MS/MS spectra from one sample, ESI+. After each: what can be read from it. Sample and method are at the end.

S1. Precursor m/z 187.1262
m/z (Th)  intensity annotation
187.1261  66        precursor
145.1012  7
142.0683  3
131.0853  5
105.0481  3
93.0576   9
88.0219   100       C3H6NS+ (C6H13N lost)
85.0289   3
83.0858   20        C6H11+ (*C1CCCCC1)
81.0704   3
69.0703   5         C5H9+
57.0705   9         C4H9+
55.0549   4
Annotation: [M+H]+ of C9H18N2S, probably 3-cyclohexyl-1,1-dimethylthiourea, CN(C)C(=S)NC1CCCCC1. Eluted at 6 s.
Chance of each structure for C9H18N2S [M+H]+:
- 3-cyclohexyl-1,1-dimethylthiourea, CN(C)C(=S)NC1CCCCC1: 74%
- not listed: 26%

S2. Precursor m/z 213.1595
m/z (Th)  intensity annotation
213.1599  54        precursor
172.0965  40
131.0814  7         C5H11N2O2+ (C6H10 lost)
114.0550  6         C5H8NO2+ (C6H13N lost)
111.1167  6         C8H15+
97.1015   13        C7H13+
95.0858   9         C7H11+
88.0761   100       C4H10NO+
83.0860   18        C6H11+
81.0704   9         C6H9+
71.0859   6         C5H11+
69.0705   24        C5H9+
57.0706   19        C4H9+
55.0549   8         C4H7+
Annotation: C11H21N2O2+; most likely C11H20N2O2 as [M+H]+. No structure assigned. Eluted at 6 s.

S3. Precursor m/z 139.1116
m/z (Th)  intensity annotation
139.1117  100       precursor
121.1012  26        C9H13+ (H2O lost)
121.0283  83
111.0444  30
97.0651   67        C6H9O+ (C3H6 lost)
95.0859   31        C7H11+ (C2H4O lost)
95.0496   20        C6H7O+ (C3H8 lost)
93.0702   76        C7H9+ (C2H6O lost)
83.0496   71        C5H7O+ (C4H8 lost)
81.0703   36        C6H9+ (C3H6O lost)
79.0546   35        C6H7+ (C3H8O lost)
69.0705   44        C5H9+ (C4H6O lost)
69.0341   45        C4H5O+ (C5H10 lost)
67.0548   29        C5H7+ (C4H8O lost)
Annotation: The ion is C9H15O+. Eluted at 7 s.
Chance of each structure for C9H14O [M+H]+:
- 2,4-Nonadienal, CCCCC=CC=CC=O: 25%
- not listed: 75%

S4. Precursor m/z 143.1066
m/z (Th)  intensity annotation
143.1068  16        precursor
125.0957  5         C8H13O+ (H2O lost)
102.0916  100
97.1016   22        C7H13+ (CH2O2 lost)
97.0650   13        C6H9O+ (C2H6O lost)
87.0684   16
83.0860   31        C6H11+ (C2H4O2 lost)
83.0496   12        C5H7O+ (C3H8O lost)
81.0703   5         C6H9+ (C2H6O2 lost)
72.0813   5
69.0705   28        C5H9+ (C3H6O2 lost)
62.0243   11
57.0705   5         C4H9+ (C4H6O2 lost)
55.0551   35        C4H7+ (C4H8O2 lost)
Annotation: C8H15O2+; most likely C8H14O2 as [M+H]+. No structure assigned. Eluted at 7 s.

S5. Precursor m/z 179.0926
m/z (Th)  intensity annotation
179.0923  13        precursor
161.0819  3
138.0863  5
137.0821  100       C6H9N4+ (C2H2O lost)
120.0558  3
119.0857  3
113.9638  5
109.1013  4
95.0859   5
95.0607   22        C5H7N2+ (C3H4N2O lost)
88.0220   5
81.0704   4         C6H9+ (C2H2N4O lost)
72.9376   4
68.0502   3
Annotation: C8H11N4O+; most likely C8H10N4O as [M+H]+. No structure assigned. Eluted at 7 s.

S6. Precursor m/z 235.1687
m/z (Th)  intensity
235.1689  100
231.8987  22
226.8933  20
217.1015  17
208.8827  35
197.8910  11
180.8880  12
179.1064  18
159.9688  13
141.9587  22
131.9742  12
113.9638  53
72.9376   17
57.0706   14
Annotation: Tentative composition C15H23O2+. Some main peaks are unassigned, so the spectrum may be mixed. Eluted at 7 s.

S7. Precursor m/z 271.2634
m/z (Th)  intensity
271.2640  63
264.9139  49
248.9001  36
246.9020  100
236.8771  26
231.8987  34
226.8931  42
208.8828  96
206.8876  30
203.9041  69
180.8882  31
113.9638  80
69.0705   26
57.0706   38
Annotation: Tentative composition C17H35O2+. This scan alone may not settle the call. Some main peaks are unassigned, so the spectrum may be mixed. Eluted at 7 s.

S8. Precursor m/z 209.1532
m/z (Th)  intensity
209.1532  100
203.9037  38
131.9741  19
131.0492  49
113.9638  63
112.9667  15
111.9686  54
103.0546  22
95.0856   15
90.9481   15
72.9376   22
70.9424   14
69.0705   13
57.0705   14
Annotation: Tentative composition C13H21O2+. Some main peaks are unassigned, so the spectrum may be mixed. Eluted at 8 s.

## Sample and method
Acquired on: Q Exactive
Preparation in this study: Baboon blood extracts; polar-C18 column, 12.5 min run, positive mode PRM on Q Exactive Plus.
Run type: standard
Method: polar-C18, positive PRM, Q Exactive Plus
Project: Massive UTEP BB Pos PRM 04192019
